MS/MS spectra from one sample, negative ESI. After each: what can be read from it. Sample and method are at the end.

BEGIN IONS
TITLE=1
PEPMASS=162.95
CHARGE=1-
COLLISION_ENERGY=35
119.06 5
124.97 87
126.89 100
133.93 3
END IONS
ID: Reads as inorganic or metal-containing ion. RT 35.9 min.

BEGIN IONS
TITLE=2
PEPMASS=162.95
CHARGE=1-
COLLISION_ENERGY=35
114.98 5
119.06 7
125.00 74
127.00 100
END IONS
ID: Tentative composition C6H3Cl2O-. What was isolated is the M+2 isotope of that ion. RT 35.8 min.

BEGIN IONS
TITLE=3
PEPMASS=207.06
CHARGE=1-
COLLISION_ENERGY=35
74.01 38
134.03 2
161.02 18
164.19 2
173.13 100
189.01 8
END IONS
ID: Tentative composition C10H11N2OS-. Possibly formed in the source. RT 35.8 min.

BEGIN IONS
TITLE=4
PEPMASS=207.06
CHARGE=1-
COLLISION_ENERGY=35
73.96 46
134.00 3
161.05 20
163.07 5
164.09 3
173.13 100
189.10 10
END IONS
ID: Tentative composition C10H11N2OS-. Possibly formed in the source. RT 35.9 min.

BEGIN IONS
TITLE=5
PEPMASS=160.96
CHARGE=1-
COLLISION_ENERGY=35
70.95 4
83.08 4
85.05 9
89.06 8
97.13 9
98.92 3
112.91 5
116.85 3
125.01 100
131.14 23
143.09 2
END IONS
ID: Tentative composition C6H3Cl2O-. A better scan would help confirm this. RT 35.7 min.

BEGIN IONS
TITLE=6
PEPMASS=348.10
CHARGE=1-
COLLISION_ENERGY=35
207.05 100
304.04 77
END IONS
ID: Tentatively Ampicillin, CC1(C)SC2C(NC(=O)C(N)c3ccccc3)C(=O)N2C1C(=O)O or a related isomer (C16H19N3O4S, [M-H]-). A better scan would help confirm this. RT 35.9 min.
Possible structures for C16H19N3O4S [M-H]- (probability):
0.56 Ampicillin, CC1(C)SC2C(NC(=O)C(N)c3ccccc3)C(=O)N2C1C(=O)O
0.06 CC1(C)SC2CN(NC(=O)Cc3ccccc3)C(=O)N2C1C(=O)O
0.06 Penicillin T, CC1(C)SC2C(NC(=O)Cc3ccc(N)cc3)C(=O)N2C1C(=O)O
0.04 cephradine, CC1=C(C(=O)O)N2C(=O)C(NC(=O)C(N)C3=CCC=CC3)C2SC1
0.28 other

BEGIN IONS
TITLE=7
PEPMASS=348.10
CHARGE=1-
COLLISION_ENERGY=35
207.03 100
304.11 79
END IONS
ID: Tentatively Ampicillin, CC1(C)SC2C(NC(=O)C(N)c3ccccc3)C(=O)N2C1C(=O)O or a related isomer (C16H19N3O4S, [M-H]-). A better scan would help confirm this. RT 35.7 min.
Possible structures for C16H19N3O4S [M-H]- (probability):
0.56 Ampicillin, CC1(C)SC2C(NC(=O)C(N)c3ccccc3)C(=O)N2C1C(=O)O
0.03 CC1(C)SC2CN(NC(=O)Cc3ccccc3)C(=O)N2C1C(=O)O
0.03 CC1(C(=O)O)CSC2C(NC(=O)C(N)c3ccccc3)C(=O)N2C1
0.38 other

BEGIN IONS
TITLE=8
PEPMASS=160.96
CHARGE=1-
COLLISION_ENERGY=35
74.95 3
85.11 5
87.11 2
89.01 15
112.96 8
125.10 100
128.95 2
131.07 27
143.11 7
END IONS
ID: Tentative composition C6H3Cl2O-. A better scan would help confirm this. RT 35.8 min.

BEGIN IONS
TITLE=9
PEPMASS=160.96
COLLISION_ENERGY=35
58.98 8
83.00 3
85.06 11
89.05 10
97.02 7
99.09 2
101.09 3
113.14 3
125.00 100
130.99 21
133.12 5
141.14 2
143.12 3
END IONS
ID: Tentative composition C6H3Cl2O-. A better scan would help confirm this. RT 35.9 min.

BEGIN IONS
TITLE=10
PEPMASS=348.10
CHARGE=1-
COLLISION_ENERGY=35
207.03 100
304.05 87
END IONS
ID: Tentatively Ampicillin, CC1(C)SC2C(NC(=O)C(N)c3ccccc3)C(=O)N2C1C(=O)O or a related isomer (C16H19N3O4S, [M-H]-). A better scan would help confirm this. RT 35.8 min.
Possible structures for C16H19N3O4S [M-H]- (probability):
0.56 Ampicillin, CC1(C)SC2C(NC(=O)C(N)c3ccccc3)C(=O)N2C1C(=O)O
0.06 CC1(C)SC2CN(NC(=O)Cc3ccccc3)C(=O)N2C1C(=O)O
0.06 Penicillin T, CC1(C)SC2C(NC(=O)Cc3ccc(N)cc3)C(=O)N2C1C(=O)O
0.04 cephradine, CC1=C(C(=O)O)N2C(=O)C(NC(=O)C(N)C3=CCC=CC3)C2SC1
0.28 other

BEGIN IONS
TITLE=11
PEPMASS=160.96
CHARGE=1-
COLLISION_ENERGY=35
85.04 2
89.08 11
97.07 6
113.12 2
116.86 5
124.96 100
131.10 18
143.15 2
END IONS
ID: Tentative composition C6H3Cl2O-. A better scan would help confirm this. RT 35.8 min.

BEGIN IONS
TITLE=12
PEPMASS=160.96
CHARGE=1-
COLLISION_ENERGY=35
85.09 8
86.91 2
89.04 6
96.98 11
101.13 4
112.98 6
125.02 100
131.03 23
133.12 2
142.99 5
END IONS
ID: Tentative composition C6H3Cl2O-. A better scan would help confirm this. RT 35.8 min.

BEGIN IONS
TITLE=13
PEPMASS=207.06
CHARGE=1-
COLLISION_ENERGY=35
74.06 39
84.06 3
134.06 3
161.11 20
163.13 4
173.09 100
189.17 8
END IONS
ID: Tentative composition C10H11N2OS-. Possibly formed in the source. RT 35.9 min.

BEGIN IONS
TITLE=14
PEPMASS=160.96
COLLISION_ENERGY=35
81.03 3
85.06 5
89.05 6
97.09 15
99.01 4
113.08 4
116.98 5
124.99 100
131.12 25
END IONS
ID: Tentative composition C6H3Cl2O-. A better scan would help confirm this. RT 35.9 min.

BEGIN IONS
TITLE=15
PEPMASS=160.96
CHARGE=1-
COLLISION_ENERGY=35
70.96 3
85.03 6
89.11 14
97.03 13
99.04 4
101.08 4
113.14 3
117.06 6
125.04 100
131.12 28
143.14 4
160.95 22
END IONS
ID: Tentative composition C6H3Cl2O-. A better scan would help confirm this. RT 35.9 min.

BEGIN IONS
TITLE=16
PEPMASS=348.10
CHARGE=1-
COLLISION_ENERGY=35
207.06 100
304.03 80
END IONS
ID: Tentatively Ampicillin, CC1(C)SC2C(NC(=O)C(N)c3ccccc3)C(=O)N2C1C(=O)O or a related isomer (C16H19N3O4S, [M-H]-). A better scan would help confirm this. RT 35.9 min.
Possible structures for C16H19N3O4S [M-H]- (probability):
0.56 Ampicillin, CC1(C)SC2C(NC(=O)C(N)c3ccccc3)C(=O)N2C1C(=O)O
0.06 CC1(C)SC2CN(NC(=O)Cc3ccccc3)C(=O)N2C1C(=O)O
0.06 Penicillin T, CC1(C)SC2C(NC(=O)Cc3ccc(N)cc3)C(=O)N2C1C(=O)O
0.04 cephradine, CC1=C(C(=O)O)N2C(=O)C(NC(=O)C(N)C3=CCC=CC3)C2SC1
0.28 other

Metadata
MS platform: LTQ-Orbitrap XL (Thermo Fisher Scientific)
Sample metadata: blank injection
Dataset: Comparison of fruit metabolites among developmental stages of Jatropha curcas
